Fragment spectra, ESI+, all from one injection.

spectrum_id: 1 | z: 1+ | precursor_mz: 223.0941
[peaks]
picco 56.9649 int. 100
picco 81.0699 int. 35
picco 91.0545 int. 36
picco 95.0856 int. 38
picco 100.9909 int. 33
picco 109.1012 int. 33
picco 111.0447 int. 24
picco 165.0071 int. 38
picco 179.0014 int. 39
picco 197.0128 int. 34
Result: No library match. No formula scored well. By mass alone: 109.1012 C8H13+, 95.0856 C7H11+, 81.0699 C6H9+. tR 13.9 min. CE 35.

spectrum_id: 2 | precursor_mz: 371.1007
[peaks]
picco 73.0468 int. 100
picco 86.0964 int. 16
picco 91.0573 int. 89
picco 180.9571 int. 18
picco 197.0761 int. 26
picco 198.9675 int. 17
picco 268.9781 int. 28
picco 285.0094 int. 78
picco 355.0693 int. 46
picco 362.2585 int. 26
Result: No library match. No formula scored well. By mass alone: 86.0964 C5H12N+. The spectrum may be mixed. tR 13.9 min. CE 35.

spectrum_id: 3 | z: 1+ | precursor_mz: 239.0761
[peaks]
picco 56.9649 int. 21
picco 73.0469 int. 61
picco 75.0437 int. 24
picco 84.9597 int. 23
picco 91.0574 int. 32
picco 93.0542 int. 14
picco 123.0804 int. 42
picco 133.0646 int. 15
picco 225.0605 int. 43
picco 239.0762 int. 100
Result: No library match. No formula scored well. By mass alone: 93.0542 C3H9O3+, 75.0437 C3H7O2+. The spectrum may be mixed. tR 14.0 min. CE 35.

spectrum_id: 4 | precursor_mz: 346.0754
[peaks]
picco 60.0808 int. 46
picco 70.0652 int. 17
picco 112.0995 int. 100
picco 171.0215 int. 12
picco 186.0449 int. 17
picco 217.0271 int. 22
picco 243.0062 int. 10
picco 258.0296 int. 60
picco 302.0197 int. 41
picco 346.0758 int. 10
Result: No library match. No formula scored well. By mass alone: 70.0652 C4H8N+, 60.0808 C3H10N+. The spectrum may be mixed. tR 14.0 min. CE 35.

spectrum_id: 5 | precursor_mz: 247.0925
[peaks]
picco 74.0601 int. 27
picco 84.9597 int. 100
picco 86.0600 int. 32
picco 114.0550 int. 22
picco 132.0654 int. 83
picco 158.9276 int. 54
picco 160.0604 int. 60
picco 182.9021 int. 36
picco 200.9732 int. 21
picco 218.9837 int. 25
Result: The ion is C9H15N2O6+. Much of the strong signal is not assigned to this ion. tR 14.1 min. CE 35.

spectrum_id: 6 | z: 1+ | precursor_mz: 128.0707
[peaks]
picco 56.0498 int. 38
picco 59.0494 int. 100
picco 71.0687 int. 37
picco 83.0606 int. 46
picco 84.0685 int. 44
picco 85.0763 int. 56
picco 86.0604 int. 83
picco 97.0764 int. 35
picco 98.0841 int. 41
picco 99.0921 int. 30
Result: C6H10NO2+; most likely C6H9NO2 as [M+H]+. No structure assigned. Much of the strong signal is not assigned to this ion. tR 14.1 min. CE 35.

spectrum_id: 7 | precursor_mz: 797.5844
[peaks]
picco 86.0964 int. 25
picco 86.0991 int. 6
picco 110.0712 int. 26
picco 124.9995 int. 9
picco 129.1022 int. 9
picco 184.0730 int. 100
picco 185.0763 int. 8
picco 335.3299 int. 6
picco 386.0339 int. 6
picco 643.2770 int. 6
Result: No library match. No formula scored well. By mass alone: 129.1022 C6H13N2O+, 110.0712 C5H8N3+, 86.0964 C5H12N+. tR 14.2 min. CE 35.

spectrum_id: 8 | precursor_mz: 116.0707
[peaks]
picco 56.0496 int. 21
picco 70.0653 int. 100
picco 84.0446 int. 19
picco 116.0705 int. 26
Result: Likely Proline, O=C(O)C1CCCN1 (C5H9NO2, [M+H]+). Class: Carboxylic acids and derivatives. tR 14.2 min. CE 35.
Structure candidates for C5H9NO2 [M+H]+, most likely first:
Proline, O=C(O)C1CCCN1 0.71
none of these 0.29

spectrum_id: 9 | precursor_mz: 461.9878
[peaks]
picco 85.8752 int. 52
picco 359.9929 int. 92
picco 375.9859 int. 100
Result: Likely inorganic or metal-containing ion. A better scan would help confirm this. tR 14.2 min. CE 35.

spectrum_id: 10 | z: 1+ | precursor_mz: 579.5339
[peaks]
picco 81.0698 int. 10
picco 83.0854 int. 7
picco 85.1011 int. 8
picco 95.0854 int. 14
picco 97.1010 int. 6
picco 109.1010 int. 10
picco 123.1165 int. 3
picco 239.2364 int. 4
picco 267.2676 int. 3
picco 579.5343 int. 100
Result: C37H71O4+; most likely C37H72O5 as [M+H-H2O]+. No structure assigned. Class: Glycerolipids. tR 14.2 min. CE 35.

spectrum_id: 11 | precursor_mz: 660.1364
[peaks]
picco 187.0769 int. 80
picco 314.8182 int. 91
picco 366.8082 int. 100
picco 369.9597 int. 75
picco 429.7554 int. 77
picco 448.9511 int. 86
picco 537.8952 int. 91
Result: Likely inorganic or metal-containing ion. tR 14.2 min. CE 35.

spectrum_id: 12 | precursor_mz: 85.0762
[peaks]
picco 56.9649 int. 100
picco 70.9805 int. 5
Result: The ion is C4H9N2+. Possibly formed in the source. Much of the strong signal is not assigned to this ion. The spectrum may be mixed. tR 14.3 min. CE 35.

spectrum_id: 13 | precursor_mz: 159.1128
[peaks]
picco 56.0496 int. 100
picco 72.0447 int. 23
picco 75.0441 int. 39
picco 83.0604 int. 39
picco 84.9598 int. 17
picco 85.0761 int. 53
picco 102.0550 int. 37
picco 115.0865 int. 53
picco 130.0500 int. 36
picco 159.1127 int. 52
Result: Ion formula probably C7H15N2O2+. The spectrum may be mixed. tR 14.3 min. CE 35.

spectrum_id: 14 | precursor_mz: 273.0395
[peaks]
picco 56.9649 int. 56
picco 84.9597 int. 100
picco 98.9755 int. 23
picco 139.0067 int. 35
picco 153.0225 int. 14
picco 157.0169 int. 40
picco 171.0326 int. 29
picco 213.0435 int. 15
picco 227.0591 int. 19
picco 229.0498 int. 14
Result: Reads as calcium adduct ion (CaC9H12N3O3Na+). The spectrum may be mixed. tR 14.3 min. CE 35.

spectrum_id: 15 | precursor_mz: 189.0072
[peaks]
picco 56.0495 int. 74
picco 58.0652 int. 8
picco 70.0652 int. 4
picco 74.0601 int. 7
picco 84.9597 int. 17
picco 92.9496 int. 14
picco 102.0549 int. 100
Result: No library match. No formula scored well. By mass alone: 56.0495 C3H6N+. The spectrum may be mixed. tR 14.3 min. CE 35.

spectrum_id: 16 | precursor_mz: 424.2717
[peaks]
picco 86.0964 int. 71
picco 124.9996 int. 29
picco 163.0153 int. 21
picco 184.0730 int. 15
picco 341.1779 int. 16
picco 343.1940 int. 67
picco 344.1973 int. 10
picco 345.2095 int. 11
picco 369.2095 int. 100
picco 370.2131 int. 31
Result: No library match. No formula scored well. By mass alone: 86.0964 C5H12N+. tR 14.3 min. CE 35.

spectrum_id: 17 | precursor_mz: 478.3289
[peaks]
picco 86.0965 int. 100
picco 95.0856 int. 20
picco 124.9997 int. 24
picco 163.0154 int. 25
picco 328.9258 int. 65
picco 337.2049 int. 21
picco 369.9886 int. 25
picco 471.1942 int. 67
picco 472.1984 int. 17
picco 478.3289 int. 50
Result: Ion formula probably C24H49NO6P+. The spectrum may be mixed. tR 14.3 min. CE 35.

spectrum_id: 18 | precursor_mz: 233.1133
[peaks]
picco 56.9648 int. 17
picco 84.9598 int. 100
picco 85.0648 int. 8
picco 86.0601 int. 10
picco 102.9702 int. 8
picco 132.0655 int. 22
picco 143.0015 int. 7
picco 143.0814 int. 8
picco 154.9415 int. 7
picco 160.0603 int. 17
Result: Ion formula probably C9H17N2O5+. A better scan would help confirm this. Much of the strong signal is not assigned to this ion. The spectrum may be mixed. tR 14.3 min. CE 35.

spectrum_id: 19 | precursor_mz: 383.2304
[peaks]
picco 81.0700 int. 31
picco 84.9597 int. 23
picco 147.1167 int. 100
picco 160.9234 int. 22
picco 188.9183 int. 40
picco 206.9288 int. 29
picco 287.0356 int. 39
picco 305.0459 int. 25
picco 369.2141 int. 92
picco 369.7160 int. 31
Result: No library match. No formula scored well. By mass alone: 147.1167 C11H15+, 81.0700 C6H9+. tR 14.3 min. CE 35.

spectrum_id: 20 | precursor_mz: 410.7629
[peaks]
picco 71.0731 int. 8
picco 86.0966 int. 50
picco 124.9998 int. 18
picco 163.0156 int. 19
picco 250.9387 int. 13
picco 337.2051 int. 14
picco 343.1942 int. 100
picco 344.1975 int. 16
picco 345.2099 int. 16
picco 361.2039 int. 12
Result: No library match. No formula scored well. By mass alone: 86.0966 C5H12N+. tR 14.3 min. CE 35.

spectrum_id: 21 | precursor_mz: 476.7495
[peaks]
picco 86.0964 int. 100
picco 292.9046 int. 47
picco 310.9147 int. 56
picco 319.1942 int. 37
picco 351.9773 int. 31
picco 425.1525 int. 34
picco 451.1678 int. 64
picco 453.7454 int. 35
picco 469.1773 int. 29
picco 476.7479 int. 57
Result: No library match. No formula scored well. By mass alone: 86.0964 C5H12N+. The spectrum may be mixed. tR 14.4 min. CE 35.

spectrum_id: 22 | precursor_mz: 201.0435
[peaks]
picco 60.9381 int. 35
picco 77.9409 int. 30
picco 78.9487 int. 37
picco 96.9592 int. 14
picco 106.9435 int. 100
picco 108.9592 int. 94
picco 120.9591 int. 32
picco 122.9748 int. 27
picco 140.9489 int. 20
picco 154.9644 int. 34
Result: Likely inorganic or metal-containing ion. The spectrum may be mixed. tR 14.4 min. CE 35.

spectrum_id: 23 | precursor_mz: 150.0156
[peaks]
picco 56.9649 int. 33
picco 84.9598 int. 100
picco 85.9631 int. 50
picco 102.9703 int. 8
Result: Likely inorganic or metal-containing ion. tR 14.4 min. CE 35.

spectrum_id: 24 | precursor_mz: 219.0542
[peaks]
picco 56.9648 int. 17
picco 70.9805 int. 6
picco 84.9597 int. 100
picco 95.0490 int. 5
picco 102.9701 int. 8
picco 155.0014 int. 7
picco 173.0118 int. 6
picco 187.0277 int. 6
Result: Reads as calcium adduct ion (CaC7H15O5+). The spectrum may be mixed. tR 14.4 min. CE 35.

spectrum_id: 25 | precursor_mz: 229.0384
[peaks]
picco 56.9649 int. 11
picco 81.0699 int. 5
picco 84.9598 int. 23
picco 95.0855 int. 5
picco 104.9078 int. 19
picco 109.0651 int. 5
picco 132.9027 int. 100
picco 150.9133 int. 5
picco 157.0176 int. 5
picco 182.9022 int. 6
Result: Likely inorganic or metal-containing ion. tR 14.4 min. CE 35.

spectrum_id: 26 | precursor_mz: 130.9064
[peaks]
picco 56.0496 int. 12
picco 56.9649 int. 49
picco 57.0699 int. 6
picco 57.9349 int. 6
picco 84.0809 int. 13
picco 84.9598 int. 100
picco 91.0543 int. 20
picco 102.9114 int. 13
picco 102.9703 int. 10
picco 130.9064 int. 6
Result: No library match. No formula scored well. The spectrum may be mixed. tR 14.4 min. CE 35.

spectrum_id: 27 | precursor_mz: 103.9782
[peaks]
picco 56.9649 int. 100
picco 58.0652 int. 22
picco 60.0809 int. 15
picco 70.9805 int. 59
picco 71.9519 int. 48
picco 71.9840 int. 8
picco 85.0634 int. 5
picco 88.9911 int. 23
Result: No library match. No formula scored well. Neutral losses: CH4O to 71.9519. tR 14.4 min. CE 35.

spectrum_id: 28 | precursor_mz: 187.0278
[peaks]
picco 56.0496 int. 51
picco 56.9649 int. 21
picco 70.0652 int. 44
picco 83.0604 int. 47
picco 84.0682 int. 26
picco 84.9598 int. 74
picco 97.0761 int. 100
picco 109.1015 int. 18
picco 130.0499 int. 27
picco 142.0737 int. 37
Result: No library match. No formula scored well. By mass alone: 83.0604 C4H7N2+, 70.0652 C4H8N+, 56.0496 C3H6N+. The spectrum may be mixed. tR 14.4 min. CE 35.

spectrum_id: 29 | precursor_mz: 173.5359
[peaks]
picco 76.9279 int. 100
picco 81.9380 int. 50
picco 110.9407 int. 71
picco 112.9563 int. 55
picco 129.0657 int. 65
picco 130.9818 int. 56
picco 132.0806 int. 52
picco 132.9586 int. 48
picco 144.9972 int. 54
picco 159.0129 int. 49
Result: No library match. No formula scored well. The spectrum may be mixed. tR 14.4 min. CE 35.

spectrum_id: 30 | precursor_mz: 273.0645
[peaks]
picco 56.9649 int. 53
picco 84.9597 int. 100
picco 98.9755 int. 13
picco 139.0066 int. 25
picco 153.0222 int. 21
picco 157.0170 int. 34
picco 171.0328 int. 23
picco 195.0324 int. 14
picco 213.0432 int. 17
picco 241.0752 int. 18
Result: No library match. No formula scored well. The spectrum may be mixed. tR 14.4 min. CE 35.

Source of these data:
Instrument: Thermo Orbitrap ID-X tribrid
Run type: pooled QC
Run details: material: Blood (plasma); chromatography: Reversed phase; Thermo Accucore C18 (100 2.1mm, 2.6um)
Title: Metabolomics of COVID patients
